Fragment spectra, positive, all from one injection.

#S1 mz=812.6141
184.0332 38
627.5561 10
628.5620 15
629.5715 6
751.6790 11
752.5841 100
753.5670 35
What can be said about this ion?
Tentative composition C46H87NO8P+. Some main peaks are unassigned, so the spectrum may be mixed. Eluted at 1311 s.

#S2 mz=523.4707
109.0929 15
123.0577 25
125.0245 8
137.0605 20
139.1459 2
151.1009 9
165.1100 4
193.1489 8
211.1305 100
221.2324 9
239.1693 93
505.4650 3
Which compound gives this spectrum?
The ion is C33H63O4+. This scan alone may not settle the call. Eluted at 1312 s.

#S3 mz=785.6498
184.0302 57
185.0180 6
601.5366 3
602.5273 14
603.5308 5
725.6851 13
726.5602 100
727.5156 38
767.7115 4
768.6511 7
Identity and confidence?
The ion is C45H90N2O6P+. This scan alone may not settle the call. Eluted at 1314 s.

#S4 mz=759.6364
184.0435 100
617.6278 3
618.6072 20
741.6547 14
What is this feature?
Probably SM 38:1;O2, C43H87N2O6P, as [M+H]+. This scan alone may not settle the call. Eluted at 1316 s.

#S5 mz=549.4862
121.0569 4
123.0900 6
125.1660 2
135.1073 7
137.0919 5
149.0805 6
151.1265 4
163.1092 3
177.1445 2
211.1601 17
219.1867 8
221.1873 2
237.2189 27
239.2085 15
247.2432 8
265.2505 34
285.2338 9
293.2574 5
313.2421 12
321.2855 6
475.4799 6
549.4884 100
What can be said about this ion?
The ion is C35H65O4+. This scan alone may not settle the call. Eluted at 1317 s.

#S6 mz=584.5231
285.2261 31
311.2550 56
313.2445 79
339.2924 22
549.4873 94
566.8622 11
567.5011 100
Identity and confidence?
The ion is C35H70NO5+. This scan alone may not settle the call. Eluted at 1321 s.

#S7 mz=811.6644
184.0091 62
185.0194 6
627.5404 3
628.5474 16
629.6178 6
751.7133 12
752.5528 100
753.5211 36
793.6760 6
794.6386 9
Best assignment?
Tentative composition C47H92N2O6P+. This scan alone may not settle the call. Some main peaks are unassigned, so the spectrum may be mixed. Eluted at 1325 s.

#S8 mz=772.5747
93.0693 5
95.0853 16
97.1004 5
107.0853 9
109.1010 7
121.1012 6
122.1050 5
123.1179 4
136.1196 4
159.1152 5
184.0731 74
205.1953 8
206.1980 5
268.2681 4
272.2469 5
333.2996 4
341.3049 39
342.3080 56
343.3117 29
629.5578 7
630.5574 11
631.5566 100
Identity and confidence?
Tentative composition C43H81NO8P+. What was isolated is the M+2 isotope of that ion. Eluted at 1325 s.

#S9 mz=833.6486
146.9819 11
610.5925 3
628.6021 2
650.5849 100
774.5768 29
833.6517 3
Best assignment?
Likely formula C47H91N2O6P ([M+Na]+, ion C47H91N2NaO6P+). Class: Sphingolipids. Eluted at 1330 s.
Peak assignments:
- 146.9819 C2H5NaO4P+
- 774.5768 C44H82NNaO6P+
- 833.6517 C47H91N2NaO6P+ (precursor)

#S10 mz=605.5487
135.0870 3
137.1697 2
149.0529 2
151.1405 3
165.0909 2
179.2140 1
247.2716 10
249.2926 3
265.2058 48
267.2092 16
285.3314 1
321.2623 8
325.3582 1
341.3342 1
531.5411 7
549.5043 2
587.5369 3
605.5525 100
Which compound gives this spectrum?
Tentative composition C39H73O4+. This scan alone may not settle the call. Eluted at 1342 s.

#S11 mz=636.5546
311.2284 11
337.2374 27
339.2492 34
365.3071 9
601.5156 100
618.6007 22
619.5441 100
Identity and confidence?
Tentative composition C39H74NO5+. Some main peaks are unassigned, so the spectrum may be mixed. Eluted at 1347 s.

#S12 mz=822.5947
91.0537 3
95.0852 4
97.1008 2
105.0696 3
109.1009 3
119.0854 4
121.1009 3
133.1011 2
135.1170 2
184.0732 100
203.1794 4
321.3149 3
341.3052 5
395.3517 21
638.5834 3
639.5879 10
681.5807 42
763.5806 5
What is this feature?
Tentative composition C47H85NO8P+. Class: Glycerophospholipids. Eluted at 1348 s.
Peak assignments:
- 95.0852 C7H11+
- 184.0732 C5H15NO4P+
- 341.3052 C21H41O3+
- 395.3517 C25H47O3+
- 681.5807 C45H77O4+

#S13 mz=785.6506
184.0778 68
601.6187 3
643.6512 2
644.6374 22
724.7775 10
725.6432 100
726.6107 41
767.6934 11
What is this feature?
The ion is C45H90N2O6P+. Eluted at 1350 s.

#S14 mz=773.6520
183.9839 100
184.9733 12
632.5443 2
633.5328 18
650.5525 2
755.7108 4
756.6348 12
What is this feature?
The ion is C44H90N2O6P+. This scan alone may not settle the call. Some main peaks are unassigned, so the spectrum may be mixed. Eluted at 1358 s.

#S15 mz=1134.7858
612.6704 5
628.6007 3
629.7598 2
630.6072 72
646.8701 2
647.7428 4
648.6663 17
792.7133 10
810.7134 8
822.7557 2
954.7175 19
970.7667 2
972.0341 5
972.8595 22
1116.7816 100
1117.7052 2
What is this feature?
The ion is C60H112NO18+. Eluted at 1358 s.

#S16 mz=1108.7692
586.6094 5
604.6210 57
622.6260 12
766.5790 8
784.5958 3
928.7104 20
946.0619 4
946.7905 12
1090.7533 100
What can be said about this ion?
Likely formula C58H109NO18 ([M+H]+, ion C58H110NO18+). Eluted at 1363 s.

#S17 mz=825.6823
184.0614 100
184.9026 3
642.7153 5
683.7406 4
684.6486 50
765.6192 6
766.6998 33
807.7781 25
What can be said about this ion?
Tentative composition C48H94N2O6P+. This scan alone may not settle the call. Eluted at 1364 s.

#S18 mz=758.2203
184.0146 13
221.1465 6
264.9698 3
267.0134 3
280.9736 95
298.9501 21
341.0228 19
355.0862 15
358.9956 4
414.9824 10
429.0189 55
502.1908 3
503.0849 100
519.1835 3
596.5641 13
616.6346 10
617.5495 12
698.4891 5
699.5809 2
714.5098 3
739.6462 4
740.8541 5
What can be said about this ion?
Likely siloxane background ion. This scan alone may not settle the call. Eluted at 1365 s.

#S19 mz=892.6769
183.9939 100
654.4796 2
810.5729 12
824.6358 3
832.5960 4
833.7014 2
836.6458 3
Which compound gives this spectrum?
[M+H]+ of PC 44:5, C52H94NO8P. This scan alone may not settle the call. Eluted at 1367 s.

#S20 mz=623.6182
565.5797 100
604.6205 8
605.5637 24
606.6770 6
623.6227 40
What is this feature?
Likely inorganic or metal-containing ion. Eluted at 1367 s.

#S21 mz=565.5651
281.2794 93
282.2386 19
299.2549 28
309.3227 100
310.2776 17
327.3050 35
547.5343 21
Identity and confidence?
The ion is C36H73N2O2+. This scan alone may not settle the call. Some main peaks are unassigned, so the spectrum may be mixed. Eluted at 1368 s.

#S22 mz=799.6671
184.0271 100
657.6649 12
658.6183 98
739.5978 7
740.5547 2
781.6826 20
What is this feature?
Tentative composition C46H92N2O6P+. This scan alone may not settle the call. Eluted at 1370 s.

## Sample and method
Sample origin: Homo sapiens
MS platform: LTQ Orbitrap Velos
Strain: Huh7 cell line
Time: 24 h post infection
Treatment: Zika virus infection
Method: positive ion mode lipidomics, LC-MS/MS
Material: cultured cells (lipid extract)
Project: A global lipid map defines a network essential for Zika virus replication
